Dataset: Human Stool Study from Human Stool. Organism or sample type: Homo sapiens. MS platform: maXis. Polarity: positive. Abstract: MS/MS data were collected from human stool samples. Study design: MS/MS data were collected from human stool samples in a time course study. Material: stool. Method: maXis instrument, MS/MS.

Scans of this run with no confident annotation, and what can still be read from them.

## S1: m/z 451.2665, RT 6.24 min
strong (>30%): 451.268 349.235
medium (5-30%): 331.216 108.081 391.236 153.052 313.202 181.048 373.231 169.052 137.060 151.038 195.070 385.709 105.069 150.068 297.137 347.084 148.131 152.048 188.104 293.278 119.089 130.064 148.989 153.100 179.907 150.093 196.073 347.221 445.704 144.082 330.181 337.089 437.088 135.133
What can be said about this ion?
By mass alone: 150.093 C9H12NO+, 144.082 C10H10N+, 108.081 C7H10N+.

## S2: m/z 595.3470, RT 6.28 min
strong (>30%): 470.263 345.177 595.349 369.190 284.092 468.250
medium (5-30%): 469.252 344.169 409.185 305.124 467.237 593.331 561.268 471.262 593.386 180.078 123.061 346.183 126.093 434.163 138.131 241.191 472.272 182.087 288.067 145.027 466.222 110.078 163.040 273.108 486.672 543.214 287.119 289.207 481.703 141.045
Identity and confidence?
By mass alone: 141.045 C9H5N2+, 126.093 C7H12NO+.

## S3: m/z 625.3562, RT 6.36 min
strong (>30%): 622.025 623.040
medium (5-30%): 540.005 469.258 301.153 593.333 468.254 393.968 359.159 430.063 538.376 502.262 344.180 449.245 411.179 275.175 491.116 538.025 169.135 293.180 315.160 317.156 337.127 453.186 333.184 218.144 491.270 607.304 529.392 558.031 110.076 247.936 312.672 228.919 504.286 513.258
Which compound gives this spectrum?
Precursor loses CH4O to 593.333. By mass alone: 169.135 C9H17N2O+.

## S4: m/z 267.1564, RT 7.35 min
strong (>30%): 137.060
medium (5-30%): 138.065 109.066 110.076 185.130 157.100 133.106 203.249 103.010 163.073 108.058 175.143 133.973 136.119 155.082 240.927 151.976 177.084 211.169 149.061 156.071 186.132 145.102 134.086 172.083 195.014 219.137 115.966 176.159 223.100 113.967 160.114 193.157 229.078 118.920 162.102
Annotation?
Not annotated.

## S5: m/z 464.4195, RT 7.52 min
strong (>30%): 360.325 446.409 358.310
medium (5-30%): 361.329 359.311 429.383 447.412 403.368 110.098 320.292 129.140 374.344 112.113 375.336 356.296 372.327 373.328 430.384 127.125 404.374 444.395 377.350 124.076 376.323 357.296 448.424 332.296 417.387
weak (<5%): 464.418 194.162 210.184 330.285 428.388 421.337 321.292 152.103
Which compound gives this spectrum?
Precursor loses H2O to 446.409, H2O + NH3 to 429.383. By mass alone: 129.140 C7H17N2+, 127.125 C7H15N2+, 112.113 C7H14N+, 110.098 C7H12N+.

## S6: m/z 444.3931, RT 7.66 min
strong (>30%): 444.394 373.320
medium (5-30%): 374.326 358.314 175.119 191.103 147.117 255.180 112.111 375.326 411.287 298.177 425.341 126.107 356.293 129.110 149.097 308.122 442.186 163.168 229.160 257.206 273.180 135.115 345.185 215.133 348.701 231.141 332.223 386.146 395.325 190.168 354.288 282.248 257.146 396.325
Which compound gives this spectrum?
By mass alone: 149.097 C10H13O+, 147.117 C11H15+.

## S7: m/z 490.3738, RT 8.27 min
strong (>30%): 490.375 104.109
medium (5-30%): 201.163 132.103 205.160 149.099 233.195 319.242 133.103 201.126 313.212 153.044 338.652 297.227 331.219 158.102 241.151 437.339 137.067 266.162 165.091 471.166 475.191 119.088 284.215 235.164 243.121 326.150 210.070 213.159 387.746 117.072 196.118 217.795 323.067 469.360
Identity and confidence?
By mass alone: 132.103 C6H14NO2+, 104.109 C5H14NO+.

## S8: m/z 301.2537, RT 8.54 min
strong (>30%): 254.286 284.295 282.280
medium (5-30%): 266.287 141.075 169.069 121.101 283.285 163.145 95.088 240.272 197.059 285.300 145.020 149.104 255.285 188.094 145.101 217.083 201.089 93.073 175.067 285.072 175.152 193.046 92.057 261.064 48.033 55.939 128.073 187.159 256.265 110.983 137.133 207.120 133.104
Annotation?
By mass alone: 145.101 C11H13+, 137.133 C10H17+, 121.101 C9H13+.

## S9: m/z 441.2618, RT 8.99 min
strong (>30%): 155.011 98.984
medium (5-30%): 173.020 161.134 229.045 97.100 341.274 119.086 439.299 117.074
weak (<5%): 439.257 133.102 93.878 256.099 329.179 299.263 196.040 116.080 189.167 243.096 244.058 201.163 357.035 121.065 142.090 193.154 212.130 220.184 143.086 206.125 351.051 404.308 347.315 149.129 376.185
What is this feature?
Ion formula probably C20H42O8P+. Class: Glycerophospholipids.
Ranked candidates for C20H41O8P [M+H]+: 0.21 CCCCCCCCCCCCCC(=O)OCC(O)COP(=O)(O)OCC(C)O; 0.09 CCCCCCCCCCCCCCCC(=O)OC(COCO)COP(=O)(O)O; 0.05 [(2R)-2-hydroperoxy-3-phosphonooxypropyl] heptadecanoate, CCCCCCCCCCCCCCCCC(=O)OCC(COP(=O)(O)O)OO; 0.65 something else
Annotated peaks: 98.984 = H4O4P+; 119.086 = C9H11+; 133.102 = C10H13+; 155.011 = C3H8O5P+; 161.134 = C12H17+

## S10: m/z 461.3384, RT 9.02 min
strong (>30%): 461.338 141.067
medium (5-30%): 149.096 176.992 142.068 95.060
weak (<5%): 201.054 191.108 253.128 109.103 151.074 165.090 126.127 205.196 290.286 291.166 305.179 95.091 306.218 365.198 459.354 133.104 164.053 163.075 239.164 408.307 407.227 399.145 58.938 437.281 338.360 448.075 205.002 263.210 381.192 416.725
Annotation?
By mass alone: 126.127 C8H16N+, 95.060 C5H7N2+.

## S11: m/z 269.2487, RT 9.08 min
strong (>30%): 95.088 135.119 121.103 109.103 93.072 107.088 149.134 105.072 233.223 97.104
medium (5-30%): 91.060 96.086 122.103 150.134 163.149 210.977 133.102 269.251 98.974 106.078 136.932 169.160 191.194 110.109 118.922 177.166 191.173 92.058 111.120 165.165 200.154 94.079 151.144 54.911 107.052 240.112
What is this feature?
Ion formula probably C17H33O2+. Another ion of the same compound would help confirm this. Some main peaks are unassigned, so the spectrum may be mixed.

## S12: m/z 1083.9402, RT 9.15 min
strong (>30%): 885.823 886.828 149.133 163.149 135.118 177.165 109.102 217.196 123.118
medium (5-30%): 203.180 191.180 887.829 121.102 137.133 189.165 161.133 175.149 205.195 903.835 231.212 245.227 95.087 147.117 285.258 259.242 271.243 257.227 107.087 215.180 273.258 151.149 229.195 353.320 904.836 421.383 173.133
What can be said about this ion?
By mass alone: 163.149 C12H19+, 161.133 C12H17+, 151.149 C11H19+, 149.133 C11H17+, 147.117 C11H15+, 137.133 C10H17+, 135.118 C10H15+, 123.118 C9H15+, 121.102 C9H13+, 109.102 C8H13+, 107.087 C8H11+.

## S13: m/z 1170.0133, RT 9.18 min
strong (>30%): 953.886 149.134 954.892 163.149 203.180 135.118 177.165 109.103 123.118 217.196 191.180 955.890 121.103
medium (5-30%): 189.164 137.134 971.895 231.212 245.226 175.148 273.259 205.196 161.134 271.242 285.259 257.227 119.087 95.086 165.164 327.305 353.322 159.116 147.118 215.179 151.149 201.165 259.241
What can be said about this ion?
By mass alone: 165.164 C12H21+, 163.149 C12H19+, 161.134 C12H17+, 151.149 C11H19+, 149.134 C11H17+, 147.118 C11H15+, 135.118 C10H15+, 123.118 C9H15+, 119.087 C9H11+, 109.103 C8H13+, 95.086 C7H11+.

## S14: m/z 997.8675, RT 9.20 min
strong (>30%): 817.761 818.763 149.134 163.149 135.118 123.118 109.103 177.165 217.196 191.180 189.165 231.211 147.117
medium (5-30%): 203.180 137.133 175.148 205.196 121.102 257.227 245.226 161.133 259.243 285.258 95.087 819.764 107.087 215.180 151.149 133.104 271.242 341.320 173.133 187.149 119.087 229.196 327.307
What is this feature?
By mass alone: 173.133 C13H17+, 163.149 C12H19+, 161.133 C12H17+, 151.149 C11H19+, 149.134 C11H17+, 147.117 C11H15+, 137.133 C10H17+, 135.118 C10H15+, 123.118 C9H15+, 121.102 C9H13+, 119.087 C9H11+, 109.103 C8H13+, 107.087 C8H11+, 95.087 C7H11+.

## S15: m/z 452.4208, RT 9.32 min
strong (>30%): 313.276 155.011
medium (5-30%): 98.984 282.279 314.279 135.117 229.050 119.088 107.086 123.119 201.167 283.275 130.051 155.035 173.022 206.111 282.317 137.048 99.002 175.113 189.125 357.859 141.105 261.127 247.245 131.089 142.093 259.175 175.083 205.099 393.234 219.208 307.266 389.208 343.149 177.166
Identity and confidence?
By mass alone: 135.117 C10H15+, 130.051 C5H8NO3+, 107.086 C8H11+.

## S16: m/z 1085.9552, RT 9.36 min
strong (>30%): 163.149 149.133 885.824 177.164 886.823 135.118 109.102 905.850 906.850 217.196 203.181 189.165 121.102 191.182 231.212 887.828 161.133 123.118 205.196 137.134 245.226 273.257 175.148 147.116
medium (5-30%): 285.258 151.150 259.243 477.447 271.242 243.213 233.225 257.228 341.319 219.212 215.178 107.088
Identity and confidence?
By mass alone: 163.149 C12H19+, 161.133 C12H17+, 151.150 C11H19+, 149.133 C11H17+, 137.134 C10H17+, 135.118 C10H15+, 123.118 C9H15+, 121.102 C9H13+, 109.102 C8H13+.
